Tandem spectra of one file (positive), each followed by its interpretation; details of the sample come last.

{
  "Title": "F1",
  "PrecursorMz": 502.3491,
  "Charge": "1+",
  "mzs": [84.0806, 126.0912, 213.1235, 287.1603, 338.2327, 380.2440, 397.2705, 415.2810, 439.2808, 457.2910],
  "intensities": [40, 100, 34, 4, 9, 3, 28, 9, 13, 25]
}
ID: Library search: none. Ranked ion formulas (unconfirmed): C25H48N3O7+ (score 0.19, explains 97%). Losses from the precursor: C2H7N to 457.2910. By mass alone: 126.0912 C7H12NO+, 84.0806 C5H10N+. Eluted at 7.4 min.

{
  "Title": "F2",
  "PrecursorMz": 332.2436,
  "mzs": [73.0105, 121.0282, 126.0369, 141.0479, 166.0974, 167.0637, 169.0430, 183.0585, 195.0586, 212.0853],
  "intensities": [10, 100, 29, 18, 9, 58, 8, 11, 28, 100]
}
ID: Best ion formula, uncertain: C17H34NO5+. Another ion of the same compound would help confirm this. Some main peaks are unassigned, so the spectrum may be mixed. Eluted at 7.4 min.

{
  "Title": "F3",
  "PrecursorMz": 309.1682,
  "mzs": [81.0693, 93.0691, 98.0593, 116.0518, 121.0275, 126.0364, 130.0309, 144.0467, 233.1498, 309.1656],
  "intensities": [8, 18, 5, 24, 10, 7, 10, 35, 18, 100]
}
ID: Best ion formula, uncertain: C15H26NaO5+. Another ion of the same compound would help confirm this. Eluted at 7.5 min.

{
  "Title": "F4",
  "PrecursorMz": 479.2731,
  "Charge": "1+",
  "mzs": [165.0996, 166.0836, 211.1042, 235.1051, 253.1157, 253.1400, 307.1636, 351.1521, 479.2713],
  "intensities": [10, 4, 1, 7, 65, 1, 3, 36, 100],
  "ion": ["C7H14N2NaO+", "C7H13NNaO2+", "", "C10H16N2NaO3+", "C10H18N2NaO4+", "", "C14H24N2NaO4+", "C15H24N2NaO6+", "C23H40N2NaO7+ (precursor)"]
}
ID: Best ion formula, uncertain: C23H40N2NaO7+. Likely class: Carboxylic acids and derivatives. Another ion of the same compound would help confirm this. Confidence 0.76. Eluted at 7.5 min.

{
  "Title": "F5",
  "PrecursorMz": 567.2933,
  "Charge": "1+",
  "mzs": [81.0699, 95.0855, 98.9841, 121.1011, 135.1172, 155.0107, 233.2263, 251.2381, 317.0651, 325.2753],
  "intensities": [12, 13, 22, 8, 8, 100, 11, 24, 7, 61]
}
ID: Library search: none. No formula scored well. By mass alone: 135.1172 C10H15+, 121.1011 C9H13+, 95.0855 C7H11+, 81.0699 C6H9+. Eluted at 7.6 min.

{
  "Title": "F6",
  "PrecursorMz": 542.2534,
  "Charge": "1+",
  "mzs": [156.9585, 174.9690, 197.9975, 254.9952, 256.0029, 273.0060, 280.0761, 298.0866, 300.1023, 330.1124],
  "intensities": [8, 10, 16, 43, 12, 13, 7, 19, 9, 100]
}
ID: Best ion formula, uncertain: C27H41ClNO8+. A better scan would help confirm this. Eluted at 7.7 min.

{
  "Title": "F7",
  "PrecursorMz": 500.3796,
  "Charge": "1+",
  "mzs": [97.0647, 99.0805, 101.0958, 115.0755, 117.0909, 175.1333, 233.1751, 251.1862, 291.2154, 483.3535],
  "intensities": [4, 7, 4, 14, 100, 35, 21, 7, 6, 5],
  "ion": ["", "C6H11O+", "C6H13O+", "C6H11O2+", "C6H13O2+", "C9H19O3+", "C12H25O4+", "", "", "C24H51O9+"]
}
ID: [M+NH4]+ of C24H50O9, probably PPG (8), CC(O)COC(C)COC(C)COC(C)COC(C)COC(C)COC(C)COC(C)CO. Likely class: Organooxygen compounds. Confidence 0.77. Eluted at 7.7 min.
Possible structures for C24H50O9 [M+NH4]+ (probability): PPG (8), CC(O)COC(C)COC(C)COC(C)COC(C)COC(C)COC(C)COC(C)CO (77%) | OCCCOCCCOCCCOCCCOCCCOCCCOCCCOCCCO (5%) | CC(O)COC(C)COC(C)COC(C)COCC(C)OCC(C)OCC(C)OCC(C)O (4%) | something else (14%)

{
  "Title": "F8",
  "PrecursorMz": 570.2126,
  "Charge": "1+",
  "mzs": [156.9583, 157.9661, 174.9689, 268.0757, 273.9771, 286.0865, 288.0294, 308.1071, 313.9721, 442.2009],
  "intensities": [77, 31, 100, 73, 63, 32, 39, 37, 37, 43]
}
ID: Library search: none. Ranked ion formulas (unconfirmed): C25H36N3O10S+ (score 0.14, explains 100%). Eluted at 7.8 min.

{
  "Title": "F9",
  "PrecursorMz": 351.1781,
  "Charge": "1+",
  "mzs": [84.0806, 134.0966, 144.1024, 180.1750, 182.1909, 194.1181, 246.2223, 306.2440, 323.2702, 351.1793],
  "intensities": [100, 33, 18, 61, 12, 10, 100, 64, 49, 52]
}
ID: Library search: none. No formula scored well. By mass alone: 144.1024 C7H14NO2+, 134.0966 C9H12N+, 84.0806 C5H10N+. Eluted at 7.8 min.

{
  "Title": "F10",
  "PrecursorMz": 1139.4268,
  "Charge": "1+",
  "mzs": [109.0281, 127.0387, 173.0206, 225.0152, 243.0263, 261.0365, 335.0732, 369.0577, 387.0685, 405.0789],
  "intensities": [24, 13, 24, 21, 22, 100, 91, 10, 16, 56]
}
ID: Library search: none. No formula scored well. By mass alone: 127.0387 C6H7O3+, 109.0281 C6H5O2+. Eluted at 7.8 min.

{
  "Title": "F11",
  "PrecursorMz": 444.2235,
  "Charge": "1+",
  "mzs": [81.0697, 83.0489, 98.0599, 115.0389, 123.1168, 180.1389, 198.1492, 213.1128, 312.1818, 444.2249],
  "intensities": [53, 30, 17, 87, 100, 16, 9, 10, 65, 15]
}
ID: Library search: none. No formula scored well. By mass alone: 123.1168 C9H15+, 115.0389 C5H7O3+, 98.0599 C5H8NO+, 83.0489 C5H7O+, 81.0697 C6H9+. Eluted at 7.9 min.

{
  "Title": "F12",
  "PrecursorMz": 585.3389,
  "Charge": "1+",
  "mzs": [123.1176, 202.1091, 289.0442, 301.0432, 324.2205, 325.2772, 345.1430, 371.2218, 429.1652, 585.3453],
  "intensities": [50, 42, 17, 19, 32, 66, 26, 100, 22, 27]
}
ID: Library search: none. No formula scored well. Eluted at 7.9 min.

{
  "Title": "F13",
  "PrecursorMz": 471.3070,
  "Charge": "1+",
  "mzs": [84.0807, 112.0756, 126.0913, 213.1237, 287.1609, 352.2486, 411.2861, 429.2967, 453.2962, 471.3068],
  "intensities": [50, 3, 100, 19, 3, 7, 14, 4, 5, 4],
  "ion": ["C5H10N+", "", "C7H12NO+", "C10H17N2O3+", "", "C20H34NO4+", "C22H39N2O5+", "C22H41N2O6+", "C24H41N2O6+", "C24H43N2O7+ (precursor)"]
}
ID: Best ion formula, uncertain: C24H43N2O7+. Confidence 0.68. Eluted at 8.0 min.

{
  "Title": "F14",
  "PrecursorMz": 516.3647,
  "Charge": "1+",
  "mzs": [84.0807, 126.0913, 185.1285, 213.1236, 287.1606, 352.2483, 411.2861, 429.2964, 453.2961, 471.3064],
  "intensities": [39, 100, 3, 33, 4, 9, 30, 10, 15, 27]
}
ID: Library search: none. Ranked ion formulas (unconfirmed): C26H50N3O7+ (score 0.12, explains 95%). Losses from the precursor: C2H7N to 471.3064. By mass alone: 126.0913 C7H12NO+, 84.0807 C5H10N+. Eluted at 8.0 min.

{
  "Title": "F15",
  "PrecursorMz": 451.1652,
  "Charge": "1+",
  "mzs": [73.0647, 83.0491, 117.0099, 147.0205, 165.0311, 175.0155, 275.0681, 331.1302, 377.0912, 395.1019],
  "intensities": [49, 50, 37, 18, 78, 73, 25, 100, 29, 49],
  "ion": ["C4H9O+", "C5H7O+", "", "C5H8O3P+", "C5H10O4P+", "C6H8O4P+", "", "", "C15H23O7P2+", "C15H25O8P2+"]
}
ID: Best ion formula, uncertain: C19H33O8P2+. Confidence 0.61. Eluted at 8.0 min.

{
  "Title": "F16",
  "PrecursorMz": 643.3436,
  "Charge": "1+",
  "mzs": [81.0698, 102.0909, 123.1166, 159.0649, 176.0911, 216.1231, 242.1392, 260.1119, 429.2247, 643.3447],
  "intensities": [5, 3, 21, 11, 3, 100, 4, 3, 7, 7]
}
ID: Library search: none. No formula scored well. By mass alone: 123.1166 C9H15+, 81.0698 C6H9+. Eluted at 8.1 min.

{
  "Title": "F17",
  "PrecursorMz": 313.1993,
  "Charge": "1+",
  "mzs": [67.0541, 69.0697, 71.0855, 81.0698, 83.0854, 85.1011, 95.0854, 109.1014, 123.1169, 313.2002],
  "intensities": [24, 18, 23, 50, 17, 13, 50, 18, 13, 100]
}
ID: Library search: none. Ranked ion formulas (unconfirmed): C21H29S+ (score 0.21, explains 91%); C15H30NaO5+ (score 0.21, explains 95%). By mass alone: 123.1169 C9H15+, 109.1014 C8H13+, 95.0854 C7H11+, 85.1011 C6H13+, 83.0854 C6H11+, 81.0698 C6H9+, 71.0855 C5H11+, 69.0697 C5H9+, 67.0541 C5H7+. Eluted at 8.1 min.

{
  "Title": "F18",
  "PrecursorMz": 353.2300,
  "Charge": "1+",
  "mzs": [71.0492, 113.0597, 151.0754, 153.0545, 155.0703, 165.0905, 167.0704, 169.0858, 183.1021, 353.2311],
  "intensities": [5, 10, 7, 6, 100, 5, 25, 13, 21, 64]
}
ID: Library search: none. No formula scored well. By mass alone: 153.0545 C8H9O3+, 113.0597 C6H9O2+, 71.0492 C4H7O+. Eluted at 8.1 min.

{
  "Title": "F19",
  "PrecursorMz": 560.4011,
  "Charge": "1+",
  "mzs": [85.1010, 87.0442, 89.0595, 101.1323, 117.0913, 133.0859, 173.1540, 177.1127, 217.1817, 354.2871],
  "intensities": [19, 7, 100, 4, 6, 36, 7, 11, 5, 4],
  "ion": ["C6H13+", "C4H7O2+", "C4H9O2+", "", "C6H13O2+", "C6H13O3+", "C10H21O2+", "C8H17O4+", "", ""]
}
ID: Tentatively CCCCCCOCCOCCOCCOCCOCCOCCOCCOCCOCCOCCO (C26H54O11, [M+NH4]+). Likely class: Organooxygen compounds. Confidence 0.52. Eluted at 8.2 min.
Possible structures for C26H54O11 [M+NH4]+ (probability): CCCCCCOCCOCCOCCOCCOCCOCCOCCOCCOCCOCCO (52%) | CCC(C)CCOCCOCCOCCOCCOCCOCCOCCOCCOCCOCCO (in silico) (3%) | something else (45%)

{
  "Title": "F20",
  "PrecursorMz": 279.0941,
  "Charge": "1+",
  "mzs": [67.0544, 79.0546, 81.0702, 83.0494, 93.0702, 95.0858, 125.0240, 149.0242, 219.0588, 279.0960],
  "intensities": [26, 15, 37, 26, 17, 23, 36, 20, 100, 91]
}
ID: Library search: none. No formula scored well. By mass alone: 95.0858 C7H11+, 93.0702 C7H9+, 83.0494 C5H7O+, 81.0702 C6H9+, 79.0546 C6H7+, 67.0544 C5H7+. Eluted at 8.3 min.

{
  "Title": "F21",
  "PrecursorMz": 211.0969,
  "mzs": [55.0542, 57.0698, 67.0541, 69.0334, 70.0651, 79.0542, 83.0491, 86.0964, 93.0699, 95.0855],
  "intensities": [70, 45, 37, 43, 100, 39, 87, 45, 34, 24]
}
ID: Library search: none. No formula scored well. Losses from the precursor: C5H8O4 to 79.0542. By mass alone: 95.0855 C7H11+, 93.0699 C7H9+, 83.0491 C5H7O+, 79.0542 C6H7+, 70.0651 C4H8N+, 69.0334 C4H5O+, 67.0541 C5H7+, 57.0698 C4H9+, 55.0542 C4H7+. Eluted at 8.3 min.

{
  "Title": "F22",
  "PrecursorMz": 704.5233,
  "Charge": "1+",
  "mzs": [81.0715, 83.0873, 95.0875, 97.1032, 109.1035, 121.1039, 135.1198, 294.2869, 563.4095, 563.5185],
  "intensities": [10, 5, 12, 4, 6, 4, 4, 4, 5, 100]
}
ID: Ion C38H75NO8P+, likely [M+H]+ of C38H74NO8P; structure open. Likely class: Glycerophospholipids. Confidence 0.86. Eluted at 8.3 min.
Possible structures for C38H74NO8P [M+H]+ (probability): CCCCCCCCCCCCCCCC(=O)OCC(COP(=O)(O)OCCN)OC(=O)CCCCCCCC1CC1CCCCCC (11%) | CCCCCCCCCCCCCCCC(=O)OC(COC(=O)CCCCCCCC1CC1CCCCCC)COP(=O)(O)OCCN (5%) | something else (84%)

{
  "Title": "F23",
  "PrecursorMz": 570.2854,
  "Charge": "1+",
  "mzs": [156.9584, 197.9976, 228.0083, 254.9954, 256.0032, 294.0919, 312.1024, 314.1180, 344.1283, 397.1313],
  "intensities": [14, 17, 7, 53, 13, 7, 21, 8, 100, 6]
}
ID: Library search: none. Ranked ion formulas (unconfirmed): C27H44N3O8S+ (score 0.22, explains 100%). Eluted at 8.4 min.

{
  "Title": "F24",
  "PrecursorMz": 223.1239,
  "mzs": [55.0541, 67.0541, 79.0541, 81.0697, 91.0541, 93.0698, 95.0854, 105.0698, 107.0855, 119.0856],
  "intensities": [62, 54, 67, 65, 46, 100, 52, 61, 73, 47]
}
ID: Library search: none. Ranked ion formulas (unconfirmed): C15H15N2+ (score 0.39, explains 89%). By mass alone: 119.0856 C9H11+, 107.0855 C8H11+, 105.0698 C8H9+, 95.0854 C7H11+, 93.0698 C7H9+, 91.0541 C7H7+, 81.0697 C6H9+, 79.0541 C6H7+, 67.0541 C5H7+, 55.0541 C4H7+. Eluted at 8.4 min.

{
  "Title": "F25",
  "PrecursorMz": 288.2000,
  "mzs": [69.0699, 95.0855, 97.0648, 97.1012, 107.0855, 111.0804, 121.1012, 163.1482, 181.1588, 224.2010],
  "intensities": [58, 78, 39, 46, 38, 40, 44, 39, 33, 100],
  "ion": ["C5H9+", "C7H11+", "C6H9O+", "C7H13+", "C8H11+", "C7H11O+", "C9H13+", "C12H19+", "C12H21O+", "C14H26NO+"]
}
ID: Best ion formula, uncertain: C15H30NO2S+. Confidence 0.70. Eluted at 8.5 min.

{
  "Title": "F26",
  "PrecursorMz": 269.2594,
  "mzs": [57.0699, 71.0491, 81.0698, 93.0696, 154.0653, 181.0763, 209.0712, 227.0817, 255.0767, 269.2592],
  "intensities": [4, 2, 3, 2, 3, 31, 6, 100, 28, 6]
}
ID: Best ion formula, uncertain: C16H33N2O+. A better scan would help confirm this. Some main peaks are unassigned, so the spectrum may be mixed. Eluted at 8.5 min.

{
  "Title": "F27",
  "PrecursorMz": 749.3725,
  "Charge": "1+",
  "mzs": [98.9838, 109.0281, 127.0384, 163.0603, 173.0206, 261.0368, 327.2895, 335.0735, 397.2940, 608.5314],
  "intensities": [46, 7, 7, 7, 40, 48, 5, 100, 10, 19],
  "ion": ["H4O4P+", "C6H5O2+", "C6H7O3+", "C6H11O5+", "C3H10O6P+", "C6H14O9P+", "C20H39O3+", "C9H20O11P+", "C23H41O5+", ""]
}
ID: [M+H]+ of C32H61O17P; probably LPIM1(17:0/0:0), CCCCCCCCCCCCCCCCC(=O)OCC(O)COP(=O)(O)OC1C(O)C(O)C(O)C(O)C1OC1OC(CO)C(O)C(O)C1O or a near isomer. Confidence 0.73. Eluted at 8.5 min.
Possible structures for C32H61O17P [M+H]+ (probability): LPIM1(17:0/0:0), CCCCCCCCCCCCCCCCC(=O)OCC(O)COP(=O)(O)OC1C(O)C(O)C(O)C(O)C1OC1OC(CO)C(O)C(O)C1O (73%) | something else (27%)

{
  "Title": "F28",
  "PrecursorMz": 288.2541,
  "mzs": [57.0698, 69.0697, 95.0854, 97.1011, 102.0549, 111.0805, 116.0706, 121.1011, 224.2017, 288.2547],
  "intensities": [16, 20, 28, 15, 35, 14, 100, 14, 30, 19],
  "ion": ["C4H9+", "C5H9+", "C7H11+", "C7H13+", "C4H8NO2+", "C7H11O+", "C5H10NO2+", "C9H13+", "C14H26NO+", "C16H34NO3+ (precursor)"]
}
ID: Ion C16H34NO3+, likely [M+H]+ of C16H33NO3; structure open. Confidence 0.84. Eluted at 8.5 min.

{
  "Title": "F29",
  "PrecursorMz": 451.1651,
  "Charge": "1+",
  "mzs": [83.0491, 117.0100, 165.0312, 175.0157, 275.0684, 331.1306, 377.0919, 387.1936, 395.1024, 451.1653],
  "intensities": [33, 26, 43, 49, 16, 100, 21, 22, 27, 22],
  "ion": ["C5H7O+", "", "C5H10O4P+", "C6H8O4P+", "", "", "C15H23O7P2+", "", "C15H25O8P2+", "C19H33O8P2+ (precursor)"]
}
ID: Best ion formula, uncertain: C19H33O8P2+. Confidence 0.61. Eluted at 8.5 min.

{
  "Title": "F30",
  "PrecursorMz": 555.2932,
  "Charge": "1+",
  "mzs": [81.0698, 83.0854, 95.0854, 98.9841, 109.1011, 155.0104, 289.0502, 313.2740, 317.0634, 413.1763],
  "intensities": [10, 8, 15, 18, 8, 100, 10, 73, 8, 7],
  "ion": ["C6H9+", "C6H11+", "C7H11+", "H4O4P+", "C8H13+", "C3H8O5P+", "", "C19H37O3+", "C9H18O10P+", ""]
}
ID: Probably LPI 16:0, C25H49O12P, as [M+H-H2O]+. Confidence 0.80. Eluted at 8.6 min.

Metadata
Species: Streptomyces coelicolor
MS platform: Orbitrap ID-X
Extract: ethyl acetate
Method: Orbitrap ID-X LC-MS/MS
Dataset: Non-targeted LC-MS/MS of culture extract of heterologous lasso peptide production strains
